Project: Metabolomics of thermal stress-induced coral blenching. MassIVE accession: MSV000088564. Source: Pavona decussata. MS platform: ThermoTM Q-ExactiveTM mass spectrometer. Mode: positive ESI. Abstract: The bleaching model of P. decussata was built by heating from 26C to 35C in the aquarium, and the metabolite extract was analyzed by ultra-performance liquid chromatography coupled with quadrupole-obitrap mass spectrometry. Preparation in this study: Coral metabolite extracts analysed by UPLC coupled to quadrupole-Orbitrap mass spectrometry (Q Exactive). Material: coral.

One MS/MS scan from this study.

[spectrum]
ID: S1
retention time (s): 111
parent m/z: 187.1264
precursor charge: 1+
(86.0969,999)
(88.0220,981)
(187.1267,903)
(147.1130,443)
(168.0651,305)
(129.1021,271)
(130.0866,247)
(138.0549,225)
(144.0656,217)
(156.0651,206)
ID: Small ions: 86.0969 C5H12N+. Commonly read as 86.0969 (leucine or isoleucine immonium), though other structures fit. No confident formula. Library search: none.
